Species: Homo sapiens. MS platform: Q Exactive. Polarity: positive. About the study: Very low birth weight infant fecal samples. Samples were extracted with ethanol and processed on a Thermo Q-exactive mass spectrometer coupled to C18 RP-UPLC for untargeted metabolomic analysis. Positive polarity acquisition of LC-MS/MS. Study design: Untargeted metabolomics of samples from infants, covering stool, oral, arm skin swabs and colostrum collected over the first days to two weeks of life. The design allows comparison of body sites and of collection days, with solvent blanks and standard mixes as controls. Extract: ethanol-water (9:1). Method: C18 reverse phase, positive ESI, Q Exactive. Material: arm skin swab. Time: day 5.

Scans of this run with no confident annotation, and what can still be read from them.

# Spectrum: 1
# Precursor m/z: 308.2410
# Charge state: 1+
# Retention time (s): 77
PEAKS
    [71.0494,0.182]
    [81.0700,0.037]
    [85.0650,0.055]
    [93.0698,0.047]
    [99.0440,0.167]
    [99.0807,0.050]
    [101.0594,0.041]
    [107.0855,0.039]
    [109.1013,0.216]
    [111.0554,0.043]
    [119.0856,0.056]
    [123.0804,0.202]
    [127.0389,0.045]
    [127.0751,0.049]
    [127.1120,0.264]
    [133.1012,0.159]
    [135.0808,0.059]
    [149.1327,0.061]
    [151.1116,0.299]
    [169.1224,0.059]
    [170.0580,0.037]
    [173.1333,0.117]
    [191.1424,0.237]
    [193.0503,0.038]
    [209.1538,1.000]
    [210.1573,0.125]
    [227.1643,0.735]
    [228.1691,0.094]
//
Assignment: Low-mass fragments fit 149.1327 C11H17+, 133.1012 C10H13+, 119.0856 C9H11+, 109.1013 C8H13+, 99.0807 C6H11O+, 99.0440 C5H7O2+, 85.0650 C5H9O+, 71.0494 C4H7O+.

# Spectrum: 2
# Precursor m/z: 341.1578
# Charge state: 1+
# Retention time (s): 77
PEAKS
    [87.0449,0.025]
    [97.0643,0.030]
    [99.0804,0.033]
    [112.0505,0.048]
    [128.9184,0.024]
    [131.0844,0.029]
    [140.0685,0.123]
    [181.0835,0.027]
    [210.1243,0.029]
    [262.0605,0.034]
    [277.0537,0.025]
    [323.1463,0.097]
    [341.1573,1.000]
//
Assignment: Losses from the precursor: H2O to 323.1463. Low-mass fragments fit 112.0505 C4H6N3O+, 99.0804 C6H11O+.

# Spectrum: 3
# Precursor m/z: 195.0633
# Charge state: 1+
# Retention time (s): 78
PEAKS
    [56.9653,0.093]
    [58.0656,0.122]
    [79.0544,0.113] [C6H7+]
    [89.0598,0.806] [C4H9O2+]
    [93.0699,0.195] [C7H9+]
    [95.0493,0.115] [C6H7O+]
    [95.0855,0.103]
    [99.0441,0.100] [C5H7O2+ loss of C3H5NaO2]
    [107.0490,0.235] [C7H7O+ loss of CH5NaO3]
    [107.0857,0.198]
    [109.0647,0.095] [C7H9O+ loss of CH3NaO3]
    [113.9638,0.091]
    [121.0649,0.172] [C8H9O+ loss of H3NaO3]
    [131.0854,0.115]
    [133.0858,0.182]
    [135.0439,0.450] [C8H7O2+ loss of H5NaO2]
    [135.0803,0.253]
    [137.0597,0.114] [C8H9O2+ loss of H3NaO2]
    [149.0597,0.174]
    [149.0963,0.247]
    [149.9615,0.152]
    [150.0909,0.168]
    [154.0863,0.090]
    [172.9775,0.123]
    [177.0903,0.145]
    [178.0853,0.159]
    [181.0732,0.365]
    [195.0631,1.000] [precursor]
//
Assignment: Ion formula probably C8H12NaO4+. A better scan would help confirm this.
